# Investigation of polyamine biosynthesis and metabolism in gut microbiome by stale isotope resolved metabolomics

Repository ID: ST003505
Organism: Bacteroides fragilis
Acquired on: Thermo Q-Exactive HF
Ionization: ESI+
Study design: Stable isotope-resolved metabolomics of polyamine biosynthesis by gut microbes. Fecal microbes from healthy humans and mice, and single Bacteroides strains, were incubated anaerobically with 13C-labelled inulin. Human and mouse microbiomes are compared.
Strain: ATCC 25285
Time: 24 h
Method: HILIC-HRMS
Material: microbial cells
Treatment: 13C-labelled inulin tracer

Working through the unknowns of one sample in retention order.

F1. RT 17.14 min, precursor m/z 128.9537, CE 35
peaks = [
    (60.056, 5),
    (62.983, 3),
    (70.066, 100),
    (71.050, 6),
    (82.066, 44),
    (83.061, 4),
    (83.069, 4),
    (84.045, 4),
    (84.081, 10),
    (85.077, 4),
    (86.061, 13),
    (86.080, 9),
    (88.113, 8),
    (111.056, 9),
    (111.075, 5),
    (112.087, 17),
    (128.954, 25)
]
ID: No confident formula. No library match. The spectrum may be mixed.

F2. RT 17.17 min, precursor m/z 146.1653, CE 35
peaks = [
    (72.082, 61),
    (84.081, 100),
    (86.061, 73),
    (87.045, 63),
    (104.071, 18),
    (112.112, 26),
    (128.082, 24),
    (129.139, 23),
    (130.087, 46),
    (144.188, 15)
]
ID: Composition C7H20N3+; not identified further. Much of the strong signal is not assigned to this ion. The spectrum may be mixed.

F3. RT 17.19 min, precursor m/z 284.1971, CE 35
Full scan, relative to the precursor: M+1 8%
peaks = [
    (82.884, 38),
    (89.060, 35),
    (89.111, 36),
    (89.914, 32),
    (122.845, 40),
    (193.134, 53, "C11H17N2O+ (loss of C3H9NO2)"),
    (221.130, 46, "C12H17N2O2+ (loss of C2H9NO)"),
    (239.139, 100, "C12H19N2O3+ (loss of C2H7N)")
]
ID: Ion formula probably C14H26N3O3+. This scan alone may not settle the call. Confidence 0.84.

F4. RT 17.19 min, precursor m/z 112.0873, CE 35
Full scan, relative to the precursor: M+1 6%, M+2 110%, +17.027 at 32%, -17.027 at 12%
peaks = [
    (70.066, 100, "C4H8N+ (loss of CH2N2)"),
    (85.082, 4),
    (95.061, 56, "C5H7N2+ (loss of NH3)"),
    (96.082, 5),
    (112.087, 26, "C5H10N3+ (precursor)")
]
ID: Ion C5H10N3+, likely [M+H]+ of C5H9N3; structure open. Confidence 0.72.

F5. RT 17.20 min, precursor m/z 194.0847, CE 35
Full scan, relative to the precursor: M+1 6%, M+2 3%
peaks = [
    (71.074, 4),
    (72.082, 47, "C4H10N+ (loss of C3H6O3S)"),
    (73.085, 1),
    (123.011, 24, "C3H7O3S+ (loss of C4H9N)"),
    (135.044, 10),
    (147.081, 2),
    (163.039, 4),
    (194.085, 100, "C7H16NO3S+ (precursor)")
]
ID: Tentatively 3-[2-hydroxypropyl(methyl)amino]propane-1-sulfonic acid, CC(O)CN(C)CCCS(=O)(=O)O or a related isomer (C7H17NO4S, [M+H-H2O]+). Confidence 0.50.
Chance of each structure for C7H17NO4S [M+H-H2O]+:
  0.27 3-[2-hydroxypropyl(methyl)amino]propane-1-sulfonic acid, CC(O)CN(C)CCCS(=O)(=O)O
  0.03 C[N+](C)(CCO)CCCS(=O)(=O)[O-]
  0.70 none of these

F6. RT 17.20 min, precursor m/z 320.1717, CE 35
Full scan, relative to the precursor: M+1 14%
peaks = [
    (98.060, 7, "C5H8NO+"),
    (136.076, 3),
    (216.103, 6, "C13H14NO2+ (loss of C2H8N4O)"),
    (233.129, 29, "C13H17N2O2+ (loss of C2H5N3O)"),
    (260.139, 5, "C14H18N3O2+ (loss of CH4N2O)"),
    (261.124, 100, "C14H17N2O3+ (loss of CH5N3)"),
    (262.127, 5),
    (303.145, 13),
    (320.172, 79, "C15H22N5O3+ (precursor)")
]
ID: Tentatively N=C(N)NCCCC1NC(=O)C(Cc2ccc(O)cc2)NC1=O or a related isomer (C15H21N5O3, [M+H]+). Confidence 0.67.
Chance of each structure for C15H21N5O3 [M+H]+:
  0.67 N=C(N)NCCCC1NC(=O)C(Cc2ccc(O)cc2)NC1=O
  0.33 none of these

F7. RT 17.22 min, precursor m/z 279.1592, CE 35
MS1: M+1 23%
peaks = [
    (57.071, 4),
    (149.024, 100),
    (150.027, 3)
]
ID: Candidate ion formulas, none certain: C16H23O4+ 0.53. If right, neutral C16H22O4, [M+H]+. Assuming C16H23O4+: main product ions: 149.024 C8H5O3+, 57.071 C4H9+. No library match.

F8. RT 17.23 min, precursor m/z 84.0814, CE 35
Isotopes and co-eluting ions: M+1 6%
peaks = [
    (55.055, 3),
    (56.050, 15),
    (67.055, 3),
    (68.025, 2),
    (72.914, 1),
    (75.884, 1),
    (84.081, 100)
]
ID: Neutral losses: NH3 to 67.055, C2H4 to 56.050. By mass alone: 67.055 C5H7+. No confident formula. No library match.

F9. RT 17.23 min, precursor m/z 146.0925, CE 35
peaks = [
    (63.937, 17),
    (68.880, 19),
    (72.082, 68, "C4H10N+ (loss of CH2N2O2)"),
    (82.016, 18, "C3H2N2O+•"),
    (84.081, 90),
    (86.061, 100, "C4H8NO+ (loss of CH4N2O)"),
    (86.994, 15),
    (87.045, 47, "C4H7O2+ (loss of CH5N3)"),
    (112.113, 29),
    (127.053, 16),
    (128.082, 17, "C5H10N3O+ (loss of H2O)"),
    (130.087, 47),
    (146.092, 83, "C5H12N3O2+ (precursor)")
]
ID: Ion C5H12N3O2+, likely [M+H]+ of C5H11N3O2; structure open. Confidence 0.87. The spectrum may be mixed.
Chance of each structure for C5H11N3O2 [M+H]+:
  0.16 4-guanidinobutanoic acid, NC(N)=NCCCC(=O)O
  0.84 none of these

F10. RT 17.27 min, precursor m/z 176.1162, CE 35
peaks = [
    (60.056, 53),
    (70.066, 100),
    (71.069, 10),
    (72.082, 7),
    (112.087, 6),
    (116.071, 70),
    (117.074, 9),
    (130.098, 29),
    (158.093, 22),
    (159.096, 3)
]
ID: By mass alone: 130.098 C5H12N3O+, 116.071 C5H10NO2+, 112.087 C5H10N3+, 72.082 C4H10N+, 70.066 C4H8N+. Commonly read as 70.066 (proline immonium), though other structures fit. No confident formula. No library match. The spectrum may be mixed.

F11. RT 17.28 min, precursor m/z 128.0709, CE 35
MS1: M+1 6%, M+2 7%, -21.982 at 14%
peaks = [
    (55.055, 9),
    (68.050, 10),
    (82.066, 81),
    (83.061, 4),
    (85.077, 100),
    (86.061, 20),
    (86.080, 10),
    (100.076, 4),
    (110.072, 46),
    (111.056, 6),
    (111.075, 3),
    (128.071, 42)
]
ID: Ion C6H10NO2+, likely [M+H]+ of C6H9NO2; structure open.

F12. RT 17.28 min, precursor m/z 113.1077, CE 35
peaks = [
    (68.050, 45, "C4H6N+ (loss of C2H7N)"),
    (70.066, 100, "C4H8N+ (loss of C2H5N)"),
    (79.055, 28),
    (85.035, 15),
    (90.019, 13),
    (95.061, 53),
    (95.079, 12),
    (96.081, 61, "C6H10N+ (loss of NH3)"),
    (113.108, 34, "C6H13N2+ (precursor)")
]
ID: Ion C6H13N2+, likely [M+H]+ of C6H12N2; structure open. Confidence 0.86.

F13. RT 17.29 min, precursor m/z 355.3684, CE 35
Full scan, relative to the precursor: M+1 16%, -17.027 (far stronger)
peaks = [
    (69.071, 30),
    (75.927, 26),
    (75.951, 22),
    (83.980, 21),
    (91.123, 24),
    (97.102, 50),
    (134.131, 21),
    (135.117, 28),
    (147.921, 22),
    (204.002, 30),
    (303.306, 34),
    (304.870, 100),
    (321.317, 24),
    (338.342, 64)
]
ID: Composition C22H47N2O+; not identified further. This scan alone may not settle the call. Much of the strong signal is not assigned to this ion.

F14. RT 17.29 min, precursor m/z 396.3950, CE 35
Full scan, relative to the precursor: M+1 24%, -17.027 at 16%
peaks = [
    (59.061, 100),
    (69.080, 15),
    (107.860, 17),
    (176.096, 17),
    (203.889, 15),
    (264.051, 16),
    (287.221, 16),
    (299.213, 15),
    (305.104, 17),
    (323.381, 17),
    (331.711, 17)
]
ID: Ion formula probably C24H50N3O+. This ion alone may not settle the call. Much of the strong signal is not assigned to this ion.

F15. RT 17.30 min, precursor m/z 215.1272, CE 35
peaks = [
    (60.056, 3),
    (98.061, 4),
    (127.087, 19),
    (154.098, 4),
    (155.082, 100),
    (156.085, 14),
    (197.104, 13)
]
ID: By mass alone: 155.082 C7H11N2O2+. No confident formula. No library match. The spectrum may be mixed.

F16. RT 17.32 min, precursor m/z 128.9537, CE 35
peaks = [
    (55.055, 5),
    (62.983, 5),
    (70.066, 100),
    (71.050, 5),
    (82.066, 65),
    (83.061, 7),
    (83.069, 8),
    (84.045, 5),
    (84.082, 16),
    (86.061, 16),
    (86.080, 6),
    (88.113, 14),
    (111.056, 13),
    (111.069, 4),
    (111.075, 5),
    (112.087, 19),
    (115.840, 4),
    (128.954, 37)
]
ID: No confident formula. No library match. The spectrum may be mixed.

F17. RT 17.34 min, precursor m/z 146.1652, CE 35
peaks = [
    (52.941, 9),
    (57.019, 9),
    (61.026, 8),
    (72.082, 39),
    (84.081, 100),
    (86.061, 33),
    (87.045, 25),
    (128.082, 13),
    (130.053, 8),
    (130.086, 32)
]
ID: Composition C7H20N3+; not identified further. Much of the strong signal is not assigned to this ion.

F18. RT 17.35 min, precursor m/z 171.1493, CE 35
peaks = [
    (72.045, 19, "C3H6NO+ (loss of C6H13N)"),
    (83.086, 6, "C6H11+ (loss of C3H8N2O)"),
    (89.072, 33, "C3H9N2O+ (loss of C6H10)"),
    (125.108, 100, "C7H13N2+ (loss of C2H6O)"),
    (129.066, 3),
    (154.086, 4),
    (171.149, 56, "C9H19N2O+ (precursor)")
]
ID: Ion C9H19N2O+, likely [M+H]+ of C9H18N2O; structure open. Confidence 0.81. The spectrum may be mixed.

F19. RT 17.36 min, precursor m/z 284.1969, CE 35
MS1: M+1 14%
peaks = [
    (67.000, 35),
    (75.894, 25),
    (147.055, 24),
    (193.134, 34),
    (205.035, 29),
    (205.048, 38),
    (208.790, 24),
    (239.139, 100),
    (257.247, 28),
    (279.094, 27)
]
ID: Ion formula probably C14H26N3O3+. This scan alone may not settle the call. Much of the strong signal is not assigned to this ion.

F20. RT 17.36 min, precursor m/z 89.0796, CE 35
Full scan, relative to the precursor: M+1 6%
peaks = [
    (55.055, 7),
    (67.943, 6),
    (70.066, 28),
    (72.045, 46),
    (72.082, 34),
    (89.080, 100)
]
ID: No confident formula. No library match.

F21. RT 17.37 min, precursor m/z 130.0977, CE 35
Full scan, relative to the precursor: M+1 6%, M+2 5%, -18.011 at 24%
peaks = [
    (60.056, 8),
    (70.066, 100, "C4H8N+ (loss of CH4N2O)"),
    (71.050, 13, "C4H7O+ (loss of CH5N3)"),
    (83.061, 3),
    (84.045, 5, "C4H6NO+ (loss of CH6N2)"),
    (84.081, 23),
    (88.076, 6, "C4H10NO+ (loss of CH2N2)"),
    (88.113, 18),
    (112.087, 20, "C5H10N3+ (loss of H2O)"),
    (130.098, 19, "C5H12N3O+ (precursor)")
]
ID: Ion C5H12N3O+, likely [M+H]+ of C5H11N3O; structure open. Confidence 0.86.
Chance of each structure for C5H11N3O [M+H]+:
  0.15 4-guanidinobutanal, N=C(N)NCCCC=O
  0.15 2-hydroxypyrrolidine-1-carboximidamide, N=C(N)N1CCCC1O
  0.70 none of these

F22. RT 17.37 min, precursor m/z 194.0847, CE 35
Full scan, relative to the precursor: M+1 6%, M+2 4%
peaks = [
    (58.066, 2, "C3H8N+ (loss of C4H8O3S)"),
    (59.050, 3, "C3H7O+ (loss of C4H9NO2S)"),
    (71.074, 4),
    (72.082, 50, "C4H10N+ (loss of C3H6O3S)"),
    (123.011, 28, "C3H7O3S+ (loss of C4H9N)"),
    (135.044, 11),
    (147.080, 3),
    (149.060, 2),
    (163.039, 3),
    (194.085, 100, "C7H16NO3S+ (precursor)")
]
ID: Tentatively 3-[2-hydroxypropyl(methyl)amino]propane-1-sulfonic acid, CC(O)CN(C)CCCS(=O)(=O)O or a related isomer (C7H17NO4S, [M+H-H2O]+). Confidence 0.50.
Chance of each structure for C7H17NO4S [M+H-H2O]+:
  0.27 3-[2-hydroxypropyl(methyl)amino]propane-1-sulfonic acid, CC(O)CN(C)CCCS(=O)(=O)O
  0.03 C[N+](C)(CCO)CCCS(=O)(=O)[O-]
  0.70 none of these

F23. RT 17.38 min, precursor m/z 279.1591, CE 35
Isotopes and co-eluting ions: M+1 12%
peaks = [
    (57.071, 5, "C4H9+"),
    (149.024, 100, "C8H5O3+ (loss of C8H18O)")
]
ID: Ion C16H23O4+, likely [M+H]+ of C16H22O4; structure open. Likely class: Benzene and substituted derivatives. Confidence 0.99.
Chance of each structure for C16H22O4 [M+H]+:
  0.30 Dibutyl phthalate, CCCCOC(=O)c1ccccc1C(=O)OCCCC
  0.11 Diisobutyl phthalate, CC(C)COC(=O)c1ccccc1C(=O)OCC(C)C
  0.59 none of these

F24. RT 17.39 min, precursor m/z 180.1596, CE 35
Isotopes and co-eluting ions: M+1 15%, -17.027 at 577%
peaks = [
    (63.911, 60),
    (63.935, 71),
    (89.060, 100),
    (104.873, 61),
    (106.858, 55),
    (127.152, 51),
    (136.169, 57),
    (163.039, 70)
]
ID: Ion formula probably C8H22NO3+. Much of the strong signal is not assigned to this ion.

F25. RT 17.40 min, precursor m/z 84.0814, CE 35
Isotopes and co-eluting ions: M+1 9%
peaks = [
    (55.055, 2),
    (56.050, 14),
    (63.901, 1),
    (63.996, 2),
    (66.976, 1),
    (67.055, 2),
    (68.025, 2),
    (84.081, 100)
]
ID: Neutral losses: NH3 to 67.055, C2H4 to 56.050. By mass alone: 55.055 C4H7+. No confident formula. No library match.
